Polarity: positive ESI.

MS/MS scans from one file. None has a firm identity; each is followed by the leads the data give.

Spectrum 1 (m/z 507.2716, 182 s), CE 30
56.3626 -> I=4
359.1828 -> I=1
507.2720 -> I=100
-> Composition C29H40NaO6+; not identified further. Another ion of the same compound would help confirm this.

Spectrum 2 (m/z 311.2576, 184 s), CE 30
55.0549 -> I=11 = C4H7+
57.0342 -> I=9 = C3H5O+
57.0706 -> I=59 = C4H9+
67.0549 -> I=36 = C5H7+
69.0706 -> I=28 = C5H9+
71.0862 -> I=27 = C5H11+
79.0548 -> I=10 = C6H7+
81.0705 -> I=55 = C6H9+
83.0862 -> I=18 = C6H11+
93.0705 -> I=16 = C7H9+
95.0860 -> I=49 = C7H11+
97.1016 -> I=8 = C7H13+
107.0860 -> I=13 = C8H11+
109.1016 -> I=35 = C8H13+
119.0857 -> I=10 = C9H11+
121.1014 -> I=20 = C9H13+
123.0806 -> I=6 = C8H11O+
123.1170 -> I=23 = C9H15+
127.1117 -> I=24 = C8H15O+
135.1169 -> I=19 = C10H15+
137.1326 -> I=9 = C10H17+
141.1274 -> I=42 = C9H17O+
153.1275 -> I=15 = C10H17O+
154.1228 -> I=13
169.1223 -> I=40 = C10H17O2+
169.1587 -> I=8 = C11H21O+
171.1490 -> I=9
183.1380 -> I=50 = C11H19O2+
233.2264 -> I=8 = C17H29+ loss of C2H6O3
251.2373 -> I=14 = C17H31O+ loss of C2H4O2
261.2214 -> I=14 = C18H29O+ loss of CH6O2
270.2790 -> I=20
276.2035 -> I=7
279.2317 -> I=100
294.2145 -> I=17
311.2579 -> I=10 = C19H35O3+ precursor
-> Composition C19H35O3+; not identified further. (p = 1.00)

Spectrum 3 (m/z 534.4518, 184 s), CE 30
70.0657 -> I=4 = C4H8N+
87.0446 -> I=3 = C4H7O2+
88.0762 -> I=9 = C4H10NO+
102.0917 -> I=7 = C5H12NO+
219.1742 -> I=55 = C15H23O+
256.2633 -> I=66
274.2742 -> I=3 = C16H36NO2+
534.4516 -> I=100 = C33H60NO4+ precursor
-> Best ion formula, uncertain: C33H60NO4+. (p = 0.52).
Candidates for C33H59NO4 [M+H]+, with the chance of each: CCCCCCCCCCCCN(CCO)CCOC(=O)CCc1cc(C(C)(C)C)c(O)c(C(C)(C)C)c1 (in silico): 13%; not listed: 87%

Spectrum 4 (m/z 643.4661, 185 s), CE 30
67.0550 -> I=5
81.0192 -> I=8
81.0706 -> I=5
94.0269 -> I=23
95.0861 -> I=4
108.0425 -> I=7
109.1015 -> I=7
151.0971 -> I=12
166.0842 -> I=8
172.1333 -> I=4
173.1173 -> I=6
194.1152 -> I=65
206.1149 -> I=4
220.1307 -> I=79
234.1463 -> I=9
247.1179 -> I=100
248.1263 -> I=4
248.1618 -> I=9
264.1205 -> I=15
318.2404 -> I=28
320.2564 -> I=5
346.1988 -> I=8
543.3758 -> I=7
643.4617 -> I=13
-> Small ions: 151.0971 C6H15O4+, 109.1015 C8H13+, 67.0550 C5H7+.

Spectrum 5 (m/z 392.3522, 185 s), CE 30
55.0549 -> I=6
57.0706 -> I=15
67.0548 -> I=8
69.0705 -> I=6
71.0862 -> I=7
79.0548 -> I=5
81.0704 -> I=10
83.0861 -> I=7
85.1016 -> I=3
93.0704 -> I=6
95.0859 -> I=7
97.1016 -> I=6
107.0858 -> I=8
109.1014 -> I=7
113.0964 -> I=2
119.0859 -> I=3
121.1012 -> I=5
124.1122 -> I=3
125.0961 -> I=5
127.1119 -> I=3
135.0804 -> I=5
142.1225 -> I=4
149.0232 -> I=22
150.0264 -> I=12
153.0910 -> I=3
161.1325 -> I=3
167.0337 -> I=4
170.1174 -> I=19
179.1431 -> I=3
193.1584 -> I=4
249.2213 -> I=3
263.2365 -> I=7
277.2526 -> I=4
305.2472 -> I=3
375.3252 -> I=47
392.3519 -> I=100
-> Small ions: 161.1325 C12H17+, 127.1119 C8H15O+, 125.0961 C8H13O+, 124.1122 C8H14N+, 121.1012 C9H13+, 119.0859 C9H11+, 113.0964 C7H13O+, 109.1014 C8H13+, 107.0858 C8H11+, 97.1016 C7H13+, 95.0859 C7H11+, 93.0704 C7H9+, 85.1016 C6H13+, 83.0861 C6H11+, 81.0704 C6H9+, 79.0548 C6H7+, 71.0862 C5H11+, 69.0705 C5H9+, 67.0548 C5H7+, 57.0706 C4H9+, 55.0549 C4H7+.

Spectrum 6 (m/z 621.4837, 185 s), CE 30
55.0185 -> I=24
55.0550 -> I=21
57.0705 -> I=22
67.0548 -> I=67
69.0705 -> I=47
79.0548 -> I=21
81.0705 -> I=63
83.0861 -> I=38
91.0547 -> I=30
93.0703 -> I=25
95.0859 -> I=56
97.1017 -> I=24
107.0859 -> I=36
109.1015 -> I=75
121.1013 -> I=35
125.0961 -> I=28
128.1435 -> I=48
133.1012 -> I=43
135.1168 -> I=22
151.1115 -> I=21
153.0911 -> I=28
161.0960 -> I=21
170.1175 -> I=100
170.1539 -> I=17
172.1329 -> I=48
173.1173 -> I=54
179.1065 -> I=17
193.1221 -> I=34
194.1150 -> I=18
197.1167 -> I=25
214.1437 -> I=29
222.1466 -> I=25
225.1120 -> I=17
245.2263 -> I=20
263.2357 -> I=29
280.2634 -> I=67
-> Small ions: 133.1012 C10H13+, 128.1435 C8H18N+, 125.0961 C8H13O+, 121.1013 C9H13+, 109.1015 C8H13+, 107.0859 C8H11+, 97.1017 C7H13+, 95.0859 C7H11+, 93.0703 C7H9+, 91.0547 C7H7+, 83.0861 C6H11+, 81.0705 C6H9+, 79.0548 C6H7+, 69.0705 C5H9+, 67.0548 C5H7+, 57.0705 C4H9+, 55.0185 C3H3O+. Commonly read as 91.0547 (benzyl or tropylium), though other structures fit.

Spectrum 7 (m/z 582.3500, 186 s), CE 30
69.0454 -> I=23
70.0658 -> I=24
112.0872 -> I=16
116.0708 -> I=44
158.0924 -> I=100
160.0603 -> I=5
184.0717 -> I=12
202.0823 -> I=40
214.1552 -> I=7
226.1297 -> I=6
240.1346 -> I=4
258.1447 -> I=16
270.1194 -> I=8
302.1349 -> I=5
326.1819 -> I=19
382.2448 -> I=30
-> Small ions: 116.0708 C5H10NO2+, 112.0872 C5H10N3+, 70.0658 C4H8N+, 69.0454 C3H5N2+. Commonly read as 70.0658 (proline immonium), though other structures fit.

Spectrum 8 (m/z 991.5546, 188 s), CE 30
507.2716 -> I=100 = C38H35O+
-> Likely CCCc1ccc(C2OC(C(O)CO)C3OC(c4ccc(CCC)cc4)OC(CCC)C3O2)cc1 (C29H40O6, [2M+Na]+). Class: Benzene and substituted derivatives. Another ion of the same compound would help confirm this. (p = 0.80)

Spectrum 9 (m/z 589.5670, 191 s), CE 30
55.0550 -> I=16 = C4H7+
57.0706 -> I=14 = C4H9+
67.0549 -> I=18 = C5H7+
69.0705 -> I=33 = C5H9+
71.0862 -> I=7 = C5H11+
81.0705 -> I=36 = C6H9+
83.0861 -> I=33 = C6H11+
85.1018 -> I=7 = C6H13+
93.0705 -> I=11 = C7H9+
95.0861 -> I=33 = C7H11+
97.0653 -> I=7 = C6H9O+
97.1017 -> I=23 = C7H13+
100.0760 -> I=8 = C5H10NO+
107.0858 -> I=16 = C8H11+
109.1015 -> I=24 = C8H13+
111.0809 -> I=7 = C7H11O+
111.1171 -> I=13 = C8H15+
114.0916 -> I=9 = C6H12NO+
121.1014 -> I=14 = C9H13+
123.1171 -> I=13 = C9H15+
125.0964 -> I=6 = C8H13O+
128.1074 -> I=6 = C7H14NO+
133.1013 -> I=8 = C10H13+
135.1169 -> I=15 = C10H15+
147.1167 -> I=7 = C11H15+
149.1325 -> I=10 = C11H17+
151.1485 -> I=5 = C11H19+
156.1383 -> I=5 = C9H18NO+
161.1328 -> I=5 = C12H17+
177.1637 -> I=7 = C13H21+
247.2419 -> I=12
265.2530 -> I=11 = C18H33O+
273.2574 -> I=18
282.2791 -> I=100
291.2684 -> I=51 = C20H35O+
308.2945 -> I=75
-> Best ion formula, uncertain: C38H73N2O2+. (p = 0.71)

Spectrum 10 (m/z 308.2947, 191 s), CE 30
55.0550 -> I=26 = C4H7+
57.0706 -> I=16 = C4H9+
67.0549 -> I=30 = C5H7+
69.0705 -> I=51 = C5H9+
71.0862 -> I=12 = C5H11+
79.0548 -> I=7 = C6H7+
81.0705 -> I=52 = C6H9+
83.0861 -> I=38 = C6H11+
93.0703 -> I=13 = C7H9+
95.0860 -> I=56 = C7H11+
97.0652 -> I=7 = C6H9O+
97.1016 -> I=30 = C7H13+
100.0760 -> I=10 = C5H10NO+
105.0701 -> I=7 = C8H9+
107.0858 -> I=15 = C8H11+
109.1015 -> I=37 = C8H13+
111.0808 -> I=8 = C7H11O+
111.1171 -> I=12 = C8H15+
114.0916 -> I=13 = C6H12NO+
119.0857 -> I=9 = C9H11+
121.1014 -> I=17 = C9H13+
123.1170 -> I=19 = C9H15+
128.1070 -> I=9 = C7H14NO+
133.1014 -> I=14 = C10H13+
135.1170 -> I=14 = C10H15+
137.1325 -> I=7 = C10H17+
142.1228 -> I=7 = C8H16NO+
147.1168 -> I=12 = C11H15+
149.1325 -> I=8 = C11H17+
161.1325 -> I=9 = C12H17+
163.1479 -> I=7 = C12H19+
177.1640 -> I=8 = C13H21+
193.1949 -> I=7 = C14H25+
273.2575 -> I=39
291.2679 -> I=74
308.2945 -> I=100 = C20H38NO+ precursor
-> Composition C20H38NO+; not identified further. (p = 1.00)

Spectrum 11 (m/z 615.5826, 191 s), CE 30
55.0549 -> I=16 = C4H7+
57.0706 -> I=8 = C4H9+
67.0549 -> I=27 = C5H7+
69.0705 -> I=36 = C5H9+
71.0862 -> I=8 = C5H11+
81.0705 -> I=50 = C6H9+
83.0861 -> I=29 = C6H11+
86.0605 -> I=6 = C4H8NO+
93.0705 -> I=12 = C7H9+
95.0860 -> I=55 = C7H11+
97.0654 -> I=8 = C6H9O+
97.1016 -> I=24 = C7H13+
100.0762 -> I=7 = C5H10NO+
107.0859 -> I=10 = C8H11+
109.1015 -> I=32 = C8H13+
111.0810 -> I=8 = C7H11O+
111.1172 -> I=8 = C8H15+
114.0917 -> I=10 = C6H12NO+
119.0858 -> I=9 = C9H11+
121.1014 -> I=16 = C9H13+
123.1170 -> I=15 = C9H15+
128.1072 -> I=6 = C7H14NO+
133.1012 -> I=13 = C10H13+
135.1169 -> I=12 = C10H15+
137.1327 -> I=7 = C10H17+
147.1168 -> I=9 = C11H15+
151.1481 -> I=6 = C11H19+
161.1327 -> I=6 = C12H17+
175.1483 -> I=8 = C13H19+
177.1642 -> I=7 = C13H21+
193.1956 -> I=5 = C14H25+
198.1857 -> I=5 = C12H24NO+
226.2168 -> I=7 = C14H28NO+
273.2574 -> I=30
291.2681 -> I=86
308.2945 -> I=100
-> Best ion formula, uncertain: C40H75N2O2+. (p = 0.57)

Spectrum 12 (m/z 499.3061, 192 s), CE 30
91.0547 -> I=32 = C7H7+
105.0703 -> I=22 = C8H9+
133.1012 -> I=100 = C10H13+
147.1168 -> I=80 = C11H15+
-> Best ion formula, uncertain: C30H43O6+. Another ion of the same compound would help confirm this. (p = 0.75)

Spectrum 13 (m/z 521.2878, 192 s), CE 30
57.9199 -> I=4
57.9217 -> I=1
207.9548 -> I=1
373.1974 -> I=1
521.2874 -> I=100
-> Best ion formula, uncertain: C30H42NaO6+. Another ion of the same compound would help confirm this.

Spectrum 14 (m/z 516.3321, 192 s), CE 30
57.0706 -> I=6 = C4H9+
69.0705 -> I=4 = C5H9+
85.0654 -> I=12 = C5H9O+
91.0548 -> I=9 = C7H7+
111.0808 -> I=7 = C7H11O+
127.0755 -> I=6 = C7H11O2+
133.1012 -> I=100 = C10H13+
149.0961 -> I=26 = C10H13O+
153.0911 -> I=9 = C9H13O2+
171.1015 -> I=15 = C9H15O3+
189.1122 -> I=20 = C9H17O4+
337.2009 -> I=9
485.2896 -> I=16
-> Ion C30H46NO6+, likely [M+NH4]+ of C30H42O6; structure open. (p = 0.75)

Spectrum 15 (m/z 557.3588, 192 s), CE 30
59.0611 -> I=100 = C2H7N2+
-> Best ion formula, uncertain: C32H49N2O6+. Another ion of the same compound would help confirm this. (p = 0.74)

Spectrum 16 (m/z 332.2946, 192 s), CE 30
57.0706 -> I=4 = C4H9+
67.0549 -> I=11 = C5H7+
69.0705 -> I=5 = C5H9+
79.0549 -> I=7 = C6H7+
81.0705 -> I=12 = C6H9+
83.0861 -> I=4 = C6H11+
91.0547 -> I=4 = C7H7+
93.0704 -> I=13 = C7H9+
95.0860 -> I=13 = C7H11+
105.0703 -> I=13 = C8H9+
107.0859 -> I=10 = C8H11+
109.1015 -> I=7 = C8H13+
119.0857 -> I=9 = C9H11+
121.1014 -> I=21 = C9H13+
123.1169 -> I=4 = C9H15+
131.0857 -> I=5 = C10H11+
133.1013 -> I=11 = C10H13+
135.1169 -> I=12 = C10H15+
145.1011 -> I=5 = C11H13+
147.1168 -> I=7 = C11H15+
149.1327 -> I=5 = C11H17+
159.1169 -> I=3 = C12H15+
161.1326 -> I=5 = C12H17+
163.1478 -> I=3 = C12H19+
171.1166 -> I=4 = C13H15+
175.1480 -> I=3 = C13H19+
177.1638 -> I=5 = C13H21+
185.1324 -> I=5
191.1794 -> I=5 = C14H23+
203.1794 -> I=6 = C15H23+
205.1953 -> I=6 = C15H25+
217.1949 -> I=8 = C16H25+
231.2105 -> I=6
297.2578 -> I=11 = C22H33+ loss of H2O + NH3
315.2680 -> I=29
332.2945 -> I=100 = C22H38NO+ precursor
-> Composition C22H38NO+; not identified further. (p = 0.98)
